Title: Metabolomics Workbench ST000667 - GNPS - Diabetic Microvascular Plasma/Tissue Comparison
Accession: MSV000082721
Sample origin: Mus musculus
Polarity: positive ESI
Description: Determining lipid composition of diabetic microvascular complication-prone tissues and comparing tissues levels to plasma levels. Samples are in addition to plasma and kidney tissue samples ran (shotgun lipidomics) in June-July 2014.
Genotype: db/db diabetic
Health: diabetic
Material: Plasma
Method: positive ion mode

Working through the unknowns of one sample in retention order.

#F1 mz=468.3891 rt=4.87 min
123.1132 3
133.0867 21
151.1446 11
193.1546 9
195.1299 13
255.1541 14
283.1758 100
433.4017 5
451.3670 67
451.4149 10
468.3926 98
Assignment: Likely formula C24H50O7 ([M+NH4]+, ion C24H54NO7+). A better scan would help confirm this.
Assigned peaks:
  468.3926 C24H54NO7+ (precursor)
  283.1758 C12H27O7+
Structure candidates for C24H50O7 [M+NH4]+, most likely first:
  Hexaethylene glycol monododecyl ether, CCCCCCCCCCCCOCCOCCOCCOCCOCCOCCO (0.27)
  CC(C)CC(C)CC(OCCOCCOCCOCCOCCOCCO)C(C)(C)C (0.05)
  not listed (0.68)

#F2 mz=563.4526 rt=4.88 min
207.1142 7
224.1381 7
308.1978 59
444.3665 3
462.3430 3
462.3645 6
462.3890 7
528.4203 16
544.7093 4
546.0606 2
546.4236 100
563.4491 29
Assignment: Best ion formula, uncertain: C32H59N4O4+.
Assigned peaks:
  563.4491 C32H59N4O4+ (precursor)
  546.4236 C32H56N3O4+
  308.1978 C16H26N3O3+
  224.1381 C11H18N3O2+

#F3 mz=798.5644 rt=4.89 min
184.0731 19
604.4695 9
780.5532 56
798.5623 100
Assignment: Likely formula C44H80NO9P ([M+H]+, ion C44H81NO9P+).
Assigned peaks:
  798.5623 C44H81NO9P+ (precursor)
  780.5532 C44H79NO8P+
  604.4695 C33H67NO6P+
  184.0731 C5H15NO4P+

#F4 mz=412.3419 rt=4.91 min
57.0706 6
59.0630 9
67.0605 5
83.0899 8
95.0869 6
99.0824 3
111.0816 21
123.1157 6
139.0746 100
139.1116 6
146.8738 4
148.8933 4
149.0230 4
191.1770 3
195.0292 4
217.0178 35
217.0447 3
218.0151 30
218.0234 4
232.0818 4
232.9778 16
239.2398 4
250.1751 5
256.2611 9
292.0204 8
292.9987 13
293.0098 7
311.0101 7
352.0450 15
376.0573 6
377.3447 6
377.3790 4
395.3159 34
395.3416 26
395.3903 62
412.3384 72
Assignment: Losses from the precursor: NH3 to 395.3159. Fragments with one fitting formula: 57.0706 C4H9+. Formula: undetermined. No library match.

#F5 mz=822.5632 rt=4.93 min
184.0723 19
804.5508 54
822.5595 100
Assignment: Likely the lipid PC 38:6;O (C46H80NO9P, [M+H]+).
Assigned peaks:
  822.5595 C46H81NO9P+ (precursor)
  804.5508 C46H79NO8P+
  184.0723 C5H15NO4P+

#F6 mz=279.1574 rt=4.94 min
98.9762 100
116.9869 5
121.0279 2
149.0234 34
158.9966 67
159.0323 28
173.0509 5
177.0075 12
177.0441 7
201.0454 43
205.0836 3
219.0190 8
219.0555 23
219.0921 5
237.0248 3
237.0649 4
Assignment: Probably not a sample metabolite as such: calcium adduct ion, CaC10H27N2O4+.

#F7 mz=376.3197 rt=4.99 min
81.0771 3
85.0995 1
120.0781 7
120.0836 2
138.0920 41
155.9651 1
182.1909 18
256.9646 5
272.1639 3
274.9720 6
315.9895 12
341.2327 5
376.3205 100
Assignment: Best ion formula, uncertain: C24H42NO2+.
Assigned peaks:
  376.3205 C24H42NO2+ (precursor)
  182.1909 C12H24N+
  138.0920 C8H12NO+
Structure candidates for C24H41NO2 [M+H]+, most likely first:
  N-(4-ethoxyphenyl)hexadecanamide, CCCCCCCCCCCCCCCC(=O)Nc1ccc(OCC)cc1 (0.06)
  [4-(2-aminoethyl)phenyl] hexadecanoate, CCCCCCCCCCCCCCCC(=O)Oc1ccc(CCN)cc1 (0.04)
  not listed (0.90)

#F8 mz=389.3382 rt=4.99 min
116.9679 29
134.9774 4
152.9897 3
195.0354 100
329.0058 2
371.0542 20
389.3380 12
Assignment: Composition C24H46NaO2+; not identified further. This ion alone may not settle the call. Much of the strong signal is not assigned to this ion.

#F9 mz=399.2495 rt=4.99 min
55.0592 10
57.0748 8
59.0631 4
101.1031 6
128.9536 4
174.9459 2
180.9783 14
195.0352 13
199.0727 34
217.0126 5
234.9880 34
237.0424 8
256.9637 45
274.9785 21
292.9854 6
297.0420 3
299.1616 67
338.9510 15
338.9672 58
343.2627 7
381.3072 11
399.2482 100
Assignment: Tentatively Tri(butoxyethyl)phosphate, CCCCOCCOP(=O)(OCCOCCCC)OCCOCCCC or a related isomer (C18H39O7P, [M+H]+).

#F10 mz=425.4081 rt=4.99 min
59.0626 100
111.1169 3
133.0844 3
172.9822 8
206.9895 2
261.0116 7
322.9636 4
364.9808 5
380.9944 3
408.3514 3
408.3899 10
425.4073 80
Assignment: Composition C26H53N2O2+; not identified further. This ion alone may not settle the call.

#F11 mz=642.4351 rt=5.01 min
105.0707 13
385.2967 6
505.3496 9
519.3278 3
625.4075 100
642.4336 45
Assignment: Best ion formula, uncertain: C38H60NO7+.
Assigned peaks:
  642.4336 C38H60NO7+ (precursor)
  625.4075 C38H57O7+
  505.3496 C30H49O6+
  385.2967 C22H41O5+
  105.0707 C8H9+
Structure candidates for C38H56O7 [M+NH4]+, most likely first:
  CCCCCCCCCCCCCCCC(=O)OCC(O)C1OC(c2ccc(C)cc2)OC2COC(c3ccc(C)cc3)OC21 (in silico) (0.10)
  not listed (0.90)

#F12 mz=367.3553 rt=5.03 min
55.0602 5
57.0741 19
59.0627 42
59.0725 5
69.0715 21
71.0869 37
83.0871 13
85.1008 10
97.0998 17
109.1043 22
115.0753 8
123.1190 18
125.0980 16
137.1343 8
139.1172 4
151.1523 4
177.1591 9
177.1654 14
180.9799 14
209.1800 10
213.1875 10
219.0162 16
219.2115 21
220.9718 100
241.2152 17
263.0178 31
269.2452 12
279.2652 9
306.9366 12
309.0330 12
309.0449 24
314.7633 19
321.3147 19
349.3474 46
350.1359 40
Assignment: Losses from the precursor: H2O to 349.3474, C2H6O to 321.3147. Fragments with one fitting formula: 85.1008 C6H13+. Formula: undetermined. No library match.

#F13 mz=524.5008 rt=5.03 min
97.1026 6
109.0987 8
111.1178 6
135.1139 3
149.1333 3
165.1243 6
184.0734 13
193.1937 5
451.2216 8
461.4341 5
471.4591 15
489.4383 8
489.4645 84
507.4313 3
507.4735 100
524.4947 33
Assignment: Losses from the precursor: H2O + NH3 to 489.4645. Fragments with one fitting formula: 111.1178 C8H15+. Formula: undetermined. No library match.

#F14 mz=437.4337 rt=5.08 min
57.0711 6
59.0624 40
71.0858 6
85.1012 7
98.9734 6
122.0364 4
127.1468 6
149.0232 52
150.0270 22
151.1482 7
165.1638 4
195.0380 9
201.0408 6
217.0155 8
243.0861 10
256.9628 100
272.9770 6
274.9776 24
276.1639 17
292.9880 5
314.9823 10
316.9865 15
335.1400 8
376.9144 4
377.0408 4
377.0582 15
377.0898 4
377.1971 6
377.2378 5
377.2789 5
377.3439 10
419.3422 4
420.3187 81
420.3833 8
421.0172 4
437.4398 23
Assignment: Fragments with one fitting formula: 151.1482 C11H19+, 85.1012 C6H13+, 71.0858 C5H11+. Formula: undetermined. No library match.

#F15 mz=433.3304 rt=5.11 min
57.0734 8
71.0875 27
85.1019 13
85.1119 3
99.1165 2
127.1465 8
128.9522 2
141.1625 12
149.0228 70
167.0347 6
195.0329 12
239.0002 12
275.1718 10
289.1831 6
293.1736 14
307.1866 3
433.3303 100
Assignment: Likely formula C27H44O4 ([M+H]+, ion C27H45O4+). A better scan would help confirm this.
Assigned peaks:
  433.3303 C27H45O4+ (precursor)
  293.1736 C17H25O4+
  167.0347 C8H7O4+
  149.0228 C8H5O3+
  85.1019 C6H13+
Structure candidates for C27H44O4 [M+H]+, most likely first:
  2-O-decyl 1-O-nonyl benzene-1,2-dicarboxylate, CCCCCCCCCCOC(=O)c1ccccc1C(=O)OCCCCCCCCC (0.06)
  C=CC(C)(C)OC(=O)C(C)C1CCC2C3C(O)CC4CC(O)CCC4(C)C3CCC12C (0.04)
  not listed (0.90)

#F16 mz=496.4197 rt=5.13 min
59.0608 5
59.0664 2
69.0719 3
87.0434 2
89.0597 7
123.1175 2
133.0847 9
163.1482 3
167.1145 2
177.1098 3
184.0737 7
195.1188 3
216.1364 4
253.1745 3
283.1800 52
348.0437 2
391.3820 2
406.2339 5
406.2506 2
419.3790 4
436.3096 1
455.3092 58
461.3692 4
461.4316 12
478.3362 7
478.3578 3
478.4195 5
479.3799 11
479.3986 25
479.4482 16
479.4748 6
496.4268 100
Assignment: Fragments with one fitting formula: 163.1482 C12H19+, 89.0597 C4H9O2+, 59.0608 C2H7N2+. Formula: undetermined. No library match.
